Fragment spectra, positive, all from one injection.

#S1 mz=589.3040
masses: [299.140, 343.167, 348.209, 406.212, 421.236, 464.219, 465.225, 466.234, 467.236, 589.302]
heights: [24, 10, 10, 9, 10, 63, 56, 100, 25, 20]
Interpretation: Ion C33H41N4O6+, likely [M+H]+ of C33H40N4O6; structure open. Elutes at 278 s.
Peaks: 299.140 = C17H19N2O3+; 343.167 = C19H23N2O4+; 406.212 = C24H28N3O3+; 464.219 = C26H30N3O5+; 466.234 = C26H32N3O5+; 589.302 = C33H41N4O6+ precursor
Ranked candidates for C33H40N4O6 [M+H]+: CC=C1C(=CC2=NC(=Cc3[nH]c(CC4NC(=O)C(CC)=C4C)c(C)c3CCC(=O)O)C(CCC(=O)O)=C2C)NC(=O)C1C (in silico), p=0.13; other, p=0.87

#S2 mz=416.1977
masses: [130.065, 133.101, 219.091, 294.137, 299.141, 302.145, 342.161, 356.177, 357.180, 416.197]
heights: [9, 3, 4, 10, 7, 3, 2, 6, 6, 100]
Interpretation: Ion formula probably C25H26N3O3+. Elutes at 279 s.
Peaks: 130.065 = C9H8N+; 133.101 = C10H13+; 219.091 = C15H11N2+; 294.137 = C18H18N2O2+•; 299.141 = C20H17N3+•; 342.161 = C22H20N3O+ (C3H6O2 lost); 416.197 = C25H26N3O3+ precursor

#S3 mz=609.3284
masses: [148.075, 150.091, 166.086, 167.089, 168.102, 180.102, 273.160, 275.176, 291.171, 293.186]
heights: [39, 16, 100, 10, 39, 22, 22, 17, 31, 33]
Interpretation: Ion C33H45N4O7+, likely [M+H]+ of C33H44N4O7; structure open. Elutes at 287 s.
Peaks: 148.075 = C9H10NO+; 150.091 = C9H12NO+; 166.086 = C9H12NO2+; 168.102 = C9H14NO2+; 180.102 = C10H14NO2+; 273.160 = C16H21N2O2+; 275.176 = C16H23N2O2+; 291.171 = C16H23N2O3+; 293.186 = C16H25N2O3+
Ranked candidates for C33H44N4O7 [M+H]+: CCC1=C(C)C(Cc2[nH]c(Cc3[nH]c(CC4NC(=O)C(C)=C4CCO)c(C)c3CCC(=O)O)c(CCC(=O)O)c2C)NC1=O, p=0.10; other, p=0.90

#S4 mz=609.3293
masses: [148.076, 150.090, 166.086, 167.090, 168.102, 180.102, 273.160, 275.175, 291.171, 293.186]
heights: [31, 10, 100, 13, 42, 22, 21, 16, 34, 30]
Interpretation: Ion C33H45N4O7+, likely [M+H]+ of C33H44N4O7; structure open. Elutes at 286 s.
Peaks: 148.076 = C9H10NO+; 150.090 = C9H12NO+; 166.086 = C9H12NO2+; 168.102 = C9H14NO2+; 180.102 = C10H14NO2+; 273.160 = C16H21N2O2+; 275.175 = C16H23N2O2+; 291.171 = C16H23N2O3+; 293.186 = C16H25N2O3+
Ranked candidates for C33H44N4O7 [M+H]+: CCC1=C(C)C(Cc2[nH]c(Cc3[nH]c(CC4NC(=O)C(C)=C4CCO)c(C)c3CCC(=O)O)c(CCC(=O)O)c2C)NC1=O, p=0.10; other, p=0.90

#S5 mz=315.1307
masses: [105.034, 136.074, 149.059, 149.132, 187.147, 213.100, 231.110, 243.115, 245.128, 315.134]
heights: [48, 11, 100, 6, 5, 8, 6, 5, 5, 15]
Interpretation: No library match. Tentative formulas, best first: C12H19N4O6+ (score 0.15, explains 77%). Fragments with one fitting formula: 149.132 C11H17+. Elutes at 286 s.

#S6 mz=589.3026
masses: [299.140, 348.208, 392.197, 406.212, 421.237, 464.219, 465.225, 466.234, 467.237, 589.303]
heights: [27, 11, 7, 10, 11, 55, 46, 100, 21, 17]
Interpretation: Ion C33H41N4O6+, likely [M+H]+ of C33H40N4O6; structure open. Elutes at 279 s.
Peaks: 299.140 = C17H19N2O3+; 348.208 = C22H26N3O+; 392.197 = C23H26N3O3+; 406.212 = C24H28N3O3+; 464.219 = C26H30N3O5+; 466.234 = C26H32N3O5+; 589.303 = C33H41N4O6+ precursor
Ranked candidates for C33H40N4O6 [M+H]+: CC=C1C(=CC2=NC(=Cc3[nH]c(CC4NC(=O)C(CC)=C4C)c(C)c3CCC(=O)O)C(CCC(=O)O)=C2C)NC(=O)C1C (in silico), p=0.13; other, p=0.87

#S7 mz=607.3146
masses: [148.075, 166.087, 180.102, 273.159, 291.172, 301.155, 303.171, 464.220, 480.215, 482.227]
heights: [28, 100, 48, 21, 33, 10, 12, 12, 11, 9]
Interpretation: Ion formula probably C33H43N4O7+. Class: Tetrapyrroles and derivatives. Elutes at 284 s.
Peaks: 148.075 = C9H10NO+; 166.087 = C9H12NO2+; 180.102 = C10H14NO2+; 273.159 = C16H21N2O2+; 291.172 = C19H21N3+•; 301.155 = C17H21N2O3+; 303.171 = C17H23N2O3+; 480.215 = C31H30NO4+; 482.227 = C26H32N3O6+

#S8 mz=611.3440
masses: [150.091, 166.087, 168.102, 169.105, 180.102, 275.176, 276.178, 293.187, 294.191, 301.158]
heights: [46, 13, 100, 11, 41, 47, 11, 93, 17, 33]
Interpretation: Ion C33H47N4O7+, likely [M+H]+ of C33H46N4O7; structure open. Elutes at 291 s.
Peaks: 150.091 = C9H12NO+; 166.087 = C9H12NO2+; 168.102 = C9H14NO2+; 180.102 = C10H14NO2+; 275.176 = C16H23N2O2+; 293.187 = C16H25N2O3+; 301.158 = C22H21O+

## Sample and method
Organism: Homo sapiens
MS platform: maXis
Preparation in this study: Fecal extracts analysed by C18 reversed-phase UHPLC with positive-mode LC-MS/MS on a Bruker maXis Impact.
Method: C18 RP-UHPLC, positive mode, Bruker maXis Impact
Treatment: baseline before ketone supplementation
Time: baseline
Material: feces
Title: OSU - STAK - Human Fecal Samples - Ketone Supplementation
